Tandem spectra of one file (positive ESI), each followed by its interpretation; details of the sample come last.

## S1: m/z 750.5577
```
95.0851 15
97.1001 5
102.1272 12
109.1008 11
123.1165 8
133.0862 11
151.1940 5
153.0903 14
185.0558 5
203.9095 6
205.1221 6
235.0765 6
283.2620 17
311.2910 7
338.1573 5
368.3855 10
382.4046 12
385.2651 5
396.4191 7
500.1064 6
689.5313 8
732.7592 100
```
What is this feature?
Small ions: 133.0862 C6H13O3+, 123.1165 C9H15+, 109.1008 C8H13+, 102.1272 C6H16N+, 95.0851 C7H11+. Observed at 1695 s.

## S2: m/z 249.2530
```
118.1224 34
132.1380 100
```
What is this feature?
Small ions: 132.1380 C7H18NO+, 118.1224 C6H16NO+. Observed at 1687 s.

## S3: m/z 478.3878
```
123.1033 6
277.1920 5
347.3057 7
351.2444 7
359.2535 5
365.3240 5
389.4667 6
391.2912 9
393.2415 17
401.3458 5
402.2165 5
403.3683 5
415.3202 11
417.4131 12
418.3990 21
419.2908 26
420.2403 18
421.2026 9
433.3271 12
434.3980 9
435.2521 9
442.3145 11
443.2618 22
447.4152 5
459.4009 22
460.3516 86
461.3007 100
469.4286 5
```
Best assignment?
Best ion formula, uncertain: C29H52NO4+. This scan alone may not settle the call. Observed at 1729 s.

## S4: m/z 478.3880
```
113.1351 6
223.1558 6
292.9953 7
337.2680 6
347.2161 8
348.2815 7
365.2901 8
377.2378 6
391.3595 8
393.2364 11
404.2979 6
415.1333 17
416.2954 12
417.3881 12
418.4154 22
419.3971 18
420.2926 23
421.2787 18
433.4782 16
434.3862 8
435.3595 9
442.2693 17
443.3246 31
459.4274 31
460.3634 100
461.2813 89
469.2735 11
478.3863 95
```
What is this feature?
Best ion formula, uncertain: C29H52NO4+. This scan alone may not settle the call. Some main peaks are unassigned, so the spectrum may be mixed. Observed at 1695 s.

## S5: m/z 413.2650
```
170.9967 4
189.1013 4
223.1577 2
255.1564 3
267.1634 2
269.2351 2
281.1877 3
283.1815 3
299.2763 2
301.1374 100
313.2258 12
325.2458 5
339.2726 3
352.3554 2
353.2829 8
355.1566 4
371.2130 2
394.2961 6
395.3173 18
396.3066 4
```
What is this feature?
Best ion formula, uncertain: C24H38NaO4+. Observed at 1736 s.

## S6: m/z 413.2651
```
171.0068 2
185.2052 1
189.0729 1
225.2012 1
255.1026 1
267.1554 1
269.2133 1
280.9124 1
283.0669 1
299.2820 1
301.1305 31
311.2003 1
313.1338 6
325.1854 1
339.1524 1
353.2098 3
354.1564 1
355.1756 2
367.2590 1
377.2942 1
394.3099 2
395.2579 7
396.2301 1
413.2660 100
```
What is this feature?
Best ion formula, uncertain: C24H38NaO4+. This scan alone may not settle the call. Observed at 1702 s.

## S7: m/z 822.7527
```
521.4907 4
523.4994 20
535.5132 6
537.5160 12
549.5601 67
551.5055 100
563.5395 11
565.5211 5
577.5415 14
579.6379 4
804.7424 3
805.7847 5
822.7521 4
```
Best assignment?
Best ion formula, uncertain: C51H100NO6+. This scan alone may not settle the call. Observed at 1675 s.

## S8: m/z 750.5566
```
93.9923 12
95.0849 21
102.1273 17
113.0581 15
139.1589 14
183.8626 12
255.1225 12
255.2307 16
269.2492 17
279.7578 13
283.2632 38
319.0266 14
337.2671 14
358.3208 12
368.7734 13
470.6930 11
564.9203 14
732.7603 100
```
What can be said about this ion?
Small ions: 102.1273 C6H16N+, 95.0849 C7H11+. Observed at 1718 s.

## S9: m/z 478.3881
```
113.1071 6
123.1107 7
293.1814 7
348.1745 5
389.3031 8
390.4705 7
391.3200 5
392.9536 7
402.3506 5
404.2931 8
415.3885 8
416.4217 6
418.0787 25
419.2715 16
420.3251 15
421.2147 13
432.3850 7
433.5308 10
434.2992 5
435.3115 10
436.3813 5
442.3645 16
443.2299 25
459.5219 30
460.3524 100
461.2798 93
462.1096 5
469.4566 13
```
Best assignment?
Best ion formula, uncertain: C29H52NO4+. Observed at 1670 s.

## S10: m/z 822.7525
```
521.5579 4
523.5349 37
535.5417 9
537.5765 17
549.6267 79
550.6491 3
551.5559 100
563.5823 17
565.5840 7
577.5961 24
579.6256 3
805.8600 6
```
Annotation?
Best ion formula, uncertain: C51H100NO6+. This scan alone may not settle the call. Observed at 1667 s.

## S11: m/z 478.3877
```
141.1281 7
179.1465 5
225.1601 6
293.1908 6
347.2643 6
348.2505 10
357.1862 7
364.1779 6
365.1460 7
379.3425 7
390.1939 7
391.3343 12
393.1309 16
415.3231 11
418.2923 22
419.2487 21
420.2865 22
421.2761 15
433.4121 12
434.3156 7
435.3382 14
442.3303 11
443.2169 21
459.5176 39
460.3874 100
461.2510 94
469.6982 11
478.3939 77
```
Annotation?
Best ion formula, uncertain: C29H52NO4+. This scan alone may not settle the call. Some main peaks are unassigned, so the spectrum may be mixed. Observed at 1717 s.

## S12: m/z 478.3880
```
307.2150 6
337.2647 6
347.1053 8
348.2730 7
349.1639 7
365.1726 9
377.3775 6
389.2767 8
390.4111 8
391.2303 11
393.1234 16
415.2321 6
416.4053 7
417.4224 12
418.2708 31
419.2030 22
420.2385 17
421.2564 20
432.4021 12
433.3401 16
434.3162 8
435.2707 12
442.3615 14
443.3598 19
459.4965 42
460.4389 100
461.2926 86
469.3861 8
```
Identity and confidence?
Best ion formula, uncertain: C29H52NO4+. This scan alone may not settle the call. Some main peaks are unassigned, so the spectrum may be mixed. Observed at 1737 s.

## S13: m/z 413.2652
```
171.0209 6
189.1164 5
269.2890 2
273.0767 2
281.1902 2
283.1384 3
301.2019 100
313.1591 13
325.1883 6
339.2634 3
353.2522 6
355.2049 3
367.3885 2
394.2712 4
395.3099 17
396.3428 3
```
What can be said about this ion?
Best ion formula, uncertain: C24H38NaO4+. This scan alone may not settle the call. Observed at 1746 s.

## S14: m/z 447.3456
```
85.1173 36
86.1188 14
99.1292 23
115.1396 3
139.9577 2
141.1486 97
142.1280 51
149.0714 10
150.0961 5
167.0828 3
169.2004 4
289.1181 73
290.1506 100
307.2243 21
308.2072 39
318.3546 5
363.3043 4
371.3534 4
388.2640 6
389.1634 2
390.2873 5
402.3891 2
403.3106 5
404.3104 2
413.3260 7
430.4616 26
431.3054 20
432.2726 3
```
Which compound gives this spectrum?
Best ion formula, uncertain: C28H47O4+. This scan alone may not settle the call. Some main peaks are unassigned, so the spectrum may be mixed. Observed at 1705 s.

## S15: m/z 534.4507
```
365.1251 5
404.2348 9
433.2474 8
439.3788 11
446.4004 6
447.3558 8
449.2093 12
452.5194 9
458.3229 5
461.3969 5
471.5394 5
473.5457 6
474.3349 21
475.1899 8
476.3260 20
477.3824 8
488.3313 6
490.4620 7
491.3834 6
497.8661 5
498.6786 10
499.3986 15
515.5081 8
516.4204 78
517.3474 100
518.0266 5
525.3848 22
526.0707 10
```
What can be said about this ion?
Best ion formula, uncertain: C33H60NO4+. Observed at 1740 s.

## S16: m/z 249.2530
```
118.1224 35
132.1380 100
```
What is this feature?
Small ions: 132.1380 C7H18NO+, 118.1224 C6H16NO+. Observed at 1728 s.

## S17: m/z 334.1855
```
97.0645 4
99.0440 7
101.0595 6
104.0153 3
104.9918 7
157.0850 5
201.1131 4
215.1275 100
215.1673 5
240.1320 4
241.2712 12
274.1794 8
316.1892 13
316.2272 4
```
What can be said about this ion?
Formula candidates: C15H28NO7+, score 0.38. Small ions: 101.0595 C5H9O2+, 99.0440 C5H7O2+. Observed at 1724 s.

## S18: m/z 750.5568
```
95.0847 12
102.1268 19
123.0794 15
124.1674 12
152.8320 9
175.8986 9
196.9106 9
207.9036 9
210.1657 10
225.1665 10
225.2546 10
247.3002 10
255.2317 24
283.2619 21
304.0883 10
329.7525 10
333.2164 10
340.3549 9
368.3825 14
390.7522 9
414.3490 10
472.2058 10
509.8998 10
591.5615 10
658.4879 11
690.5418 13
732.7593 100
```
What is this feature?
Small ions: 102.1268 C6H16N+, 95.0847 C7H11+. Observed at 1710 s.

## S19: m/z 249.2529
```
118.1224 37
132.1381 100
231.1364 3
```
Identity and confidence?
Small ions: 132.1381 C7H18NO+, 118.1224 C6H16NO+. Observed at 1701 s.

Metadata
Acquired on: LTQ Velos ETD
Method: LC-MS/MS lipidomics positive mode
Run type: blank
Study: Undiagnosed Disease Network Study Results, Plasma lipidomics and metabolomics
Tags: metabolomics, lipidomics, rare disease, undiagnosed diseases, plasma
